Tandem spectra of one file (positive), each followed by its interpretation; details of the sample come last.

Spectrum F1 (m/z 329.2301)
173.1327|100 C13H17+; 329.2296|70 C16H34NaO5+ (precursor); 149.1326|62 C11H17+; 251.1646|40; 191.1432|33 C13H19O+; 109.1013|30 C8H13+; 311.1642|29; 98.9843|29; 159.1171|28 C12H15+; 219.1383|28; 177.1274|28 C12H17O+; 95.0856|25 C7H11+; 107.0858|23 C8H11+; 268.2636|22
Assignment: Likely formula C16H34O5 ([M+Na]+, ion C16H34NaO5+). This ion alone may not settle the call. It comes off at 9.4 min.

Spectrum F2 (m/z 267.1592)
226.1997|100; 203.1432|68 C14H19O+ (loss of CH2O2 + H2O); 249.1486|55 C15H21O3+ (loss of H2O); 121.1013|48 C9H13+; 231.1382|39 C15H19O2+ (loss of 2 H2O); 221.1539|30 C14H21O2+ (loss of CH2O2); 165.1276|27 C11H17O+; 267.1554|20; 225.1964|19; 235.1328|17 C14H19O3+ (loss of CH4O); 149.0963|16 C10H13O+; 207.1378|15 C13H19O2+ (loss of C2H4O2); 100.1122|14; 133.1013|14
Assignment: The ion is C15H23O4+. Class: Prenol lipids. It comes off at 8.4 min.

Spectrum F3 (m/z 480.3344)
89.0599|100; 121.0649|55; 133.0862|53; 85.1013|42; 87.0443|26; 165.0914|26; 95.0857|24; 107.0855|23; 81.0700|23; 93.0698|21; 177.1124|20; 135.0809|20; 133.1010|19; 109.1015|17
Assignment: By mass alone: 165.0914 C10H13O2+, 135.0809 C9H11O+, 121.0649 C8H9O+, 109.1015 C8H13+, 107.0855 C8H11+, 95.0857 C7H11+, 93.0698 C7H9+, 89.0599 C4H9O2+, 87.0443 C4H7O2+, 85.1013 C6H13+, 81.0700 C6H9+. Formula candidates: C24H50NO6S+ (100% of fragment height). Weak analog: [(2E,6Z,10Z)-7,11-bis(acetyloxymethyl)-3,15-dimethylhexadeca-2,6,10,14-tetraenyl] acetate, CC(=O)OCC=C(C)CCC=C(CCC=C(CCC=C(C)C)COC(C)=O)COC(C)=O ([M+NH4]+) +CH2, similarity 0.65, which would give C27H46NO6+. It comes off at 10.4 min.

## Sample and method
Source given for the study: Ocean Environmental Samples
Mass spectrometer: Q Exactive
Study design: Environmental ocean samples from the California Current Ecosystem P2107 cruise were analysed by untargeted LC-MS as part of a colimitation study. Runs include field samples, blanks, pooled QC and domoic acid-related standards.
Sample: method: Q Exactive
Dataset: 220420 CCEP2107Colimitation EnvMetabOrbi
